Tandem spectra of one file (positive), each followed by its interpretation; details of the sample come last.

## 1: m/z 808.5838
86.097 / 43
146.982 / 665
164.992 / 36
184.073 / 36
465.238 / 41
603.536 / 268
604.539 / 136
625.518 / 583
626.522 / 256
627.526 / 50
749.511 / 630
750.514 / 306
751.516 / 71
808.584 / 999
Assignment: C44H84NNaO8P+; most likely C44H84NO8P as [M+Na]+. No structure assigned. (p = 0.71). Elutes at 513 s.
Fragment ions: 86.097 = C5H12N+ | 146.982 = C2H5NaO4P+ | 164.992 = C2H7NaO5P+ | 465.238 = C23H39NaO6P+ | 603.536 = C39H71O4+ | 749.511 = C41H75NaO8P+ (loss of C3H9N) | 808.584 = precursor

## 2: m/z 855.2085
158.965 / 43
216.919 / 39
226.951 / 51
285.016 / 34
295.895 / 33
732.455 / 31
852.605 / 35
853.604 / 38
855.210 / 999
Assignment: Reads as siloxane background ion. A better scan would help confirm this. (p = 0.93). Elutes at 653 s.

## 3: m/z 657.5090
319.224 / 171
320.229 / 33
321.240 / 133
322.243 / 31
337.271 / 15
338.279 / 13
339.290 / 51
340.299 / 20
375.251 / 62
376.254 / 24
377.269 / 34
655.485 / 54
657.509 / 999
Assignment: C39H70NaO6+; most likely C39H70O6 as [M+Na]+. No structure assigned. (p = 0.98). Elutes at 658 s.
Fragment ions: 319.224 = C18H32NaO3+ | 321.240 = C18H34NaO3+ | 337.271 = C19H38NaO3+ | 339.290 = C21H39O3+ | 375.251 = C21H36NaO4+ | 377.269 = C23H37O4+ | 657.509 = precursor

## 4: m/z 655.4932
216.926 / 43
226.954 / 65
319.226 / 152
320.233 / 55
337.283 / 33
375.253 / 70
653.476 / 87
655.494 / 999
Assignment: Tentative composition C39H68NaO6+. A better scan would help confirm this. (p = 0.64). Elutes at 637 s.
Fragment ions: 375.253 = C23H35O4+ | 655.494 = precursor

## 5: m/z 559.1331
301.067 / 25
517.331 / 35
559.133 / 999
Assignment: Reads as siloxane background ion. A better scan would help confirm this. (p = 0.93). Elutes at 535 s.

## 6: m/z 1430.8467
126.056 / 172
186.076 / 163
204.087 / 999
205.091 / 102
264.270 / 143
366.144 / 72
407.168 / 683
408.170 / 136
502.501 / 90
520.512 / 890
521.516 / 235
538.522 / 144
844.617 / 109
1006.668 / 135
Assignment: Tentatively i-Forssman d18:1/16:0, CCCCCCCCCCCCCC=CC(O)C(COC1OC(CO)C(OC2OC(CO)C(O)C(OC3OC(CO)C(O)C(OC4OC(CO)C(O)C(OC5OC(CO)C(O)C(O)C5NC(C)=O)C4NC(C)=O)C3O)C2O)C(O)C1O)NC(=O)CCCCCCCCCCCCCCC or a related isomer (C68H123N3O28, [M+H]+). Likely class: Sphingolipids. (p = 0.53). Elutes at 556 s.
Chance of each structure for C68H123N3O28 [M+H]+: Forssman d18:1/16:0, CCCCCCCCCCCCCC=CC(O)C(COC1OC(CO)C(OC2OC(CO)C(OC3OC(CO)C(O)C(OC4OC(CO)C(O)C(OC5OC(CO)C(O)C(O)C5NC(C)=O)C4NC(C)=O)C3O)C(O)C2O)C(O)C1O)NC(=O)CCCCCCCCCCCCCCC, p=19% | i-Forssman d18:1/16:0, CCCCCCCCCCCCCC=CC(O)C(COC1OC(CO)C(OC2OC(CO)C(O)C(OC3OC(CO)C(O)C(OC4OC(CO)C(O)C(OC5OC(CO)C(O)C(O)C5NC(C)=O)C4NC(C)=O)C3O)C2O)C(O)C1O)NC(=O)CCCCCCCCCCCCCCC, p=17% | CCCCCCCCCCCCCC=CC(O)C(COC1OC(CO)C(OC2OC(CO)C(OC3OC(CO)C(O)C(OC4OC(COC5OC(CO)C(O)C(O)C5NC(C)=O)C(O)C(O)C4NC(C)=O)C3O)C(O)C2O)C(O)C1O)NC(=O)CCCCCCCCCCCCCCC, p=4% | other, p=60%
Fragment ions: 126.056 = C6H8NO2+ | 186.076 = C8H12NO4+ | 204.087 = C8H14NO5+ | 264.270 = C18H34N+ | 366.144 = C20H20N3O4+ | 407.168 = C16H27N2O10+ | 502.501 = C34H64NO+

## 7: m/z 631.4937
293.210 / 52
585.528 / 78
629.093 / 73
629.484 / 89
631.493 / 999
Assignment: Ion formula C37H68NaO6+; adduct and structure open. A better scan would help confirm this. Elutes at 659 s.

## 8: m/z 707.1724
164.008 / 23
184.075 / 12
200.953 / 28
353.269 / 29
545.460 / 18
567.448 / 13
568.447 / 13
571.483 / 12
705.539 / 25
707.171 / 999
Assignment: Reads as siloxane background ion. A better scan would help confirm this. (p = 0.93). Elutes at 599 s.

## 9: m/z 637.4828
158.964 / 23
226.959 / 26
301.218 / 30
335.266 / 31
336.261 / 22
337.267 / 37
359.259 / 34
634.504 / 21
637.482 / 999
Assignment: Tentative composition C39H66NaO5+. A better scan would help confirm this. Elutes at 670 s.

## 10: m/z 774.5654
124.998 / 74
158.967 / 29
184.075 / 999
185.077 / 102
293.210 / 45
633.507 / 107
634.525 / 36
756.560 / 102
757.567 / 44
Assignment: Ion formula C42H81NO9P+; adduct and structure open. A better scan would help confirm this. Elutes at 589 s.

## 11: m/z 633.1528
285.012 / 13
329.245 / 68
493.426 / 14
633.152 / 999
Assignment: Reads as siloxane background ion. A better scan would help confirm this. (p = 0.93). Elutes at 570 s.

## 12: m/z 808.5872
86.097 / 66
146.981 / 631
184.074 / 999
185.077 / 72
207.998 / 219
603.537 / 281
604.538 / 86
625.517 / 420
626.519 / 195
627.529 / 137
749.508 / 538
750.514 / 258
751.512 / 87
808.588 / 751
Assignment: Tentative composition C44H84NNaO8P+. This ion alone may not settle the call. (p = 0.74). Elutes at 606 s.
Fragment ions: 86.097 = C5H12N+ | 146.981 = C2H5NaO4P+ | 207.998 = C3H8NNaO6P+ | 603.537 = C39H71O4+ | 749.508 = C41H75NaO8P+ (loss of C3H9N) | 808.588 = precursor

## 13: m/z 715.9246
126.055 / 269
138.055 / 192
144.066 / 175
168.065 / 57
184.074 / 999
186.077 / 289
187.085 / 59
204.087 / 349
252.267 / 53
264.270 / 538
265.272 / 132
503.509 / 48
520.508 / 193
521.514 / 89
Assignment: Small ions: 144.066 C6H10NO3+, 138.055 C7H8NO2+, 126.055 C6H8NO2+. Elutes at 555 s.

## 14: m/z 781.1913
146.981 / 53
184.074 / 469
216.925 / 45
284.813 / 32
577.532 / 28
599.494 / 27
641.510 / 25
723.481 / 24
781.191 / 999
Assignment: Reads as siloxane background ion. A better scan would help confirm this. (p = 0.93). Elutes at 627 s.

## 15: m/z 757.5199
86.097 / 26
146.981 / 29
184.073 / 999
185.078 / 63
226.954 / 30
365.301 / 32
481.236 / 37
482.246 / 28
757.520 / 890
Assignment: Tentative composition C41H75NO9P+. What was isolated is the M+1 isotope of that ion. (p = 0.77). Elutes at 590 s.

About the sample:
Source given for the study: food metagenome
Mass spectrometer: maXis
Study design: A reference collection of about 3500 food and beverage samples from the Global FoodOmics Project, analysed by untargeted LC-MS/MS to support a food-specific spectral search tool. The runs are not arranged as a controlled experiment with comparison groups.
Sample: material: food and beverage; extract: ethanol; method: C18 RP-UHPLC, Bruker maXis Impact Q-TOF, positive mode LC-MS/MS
Dataset: Global Foodomics dataset 3500
Keywords: food
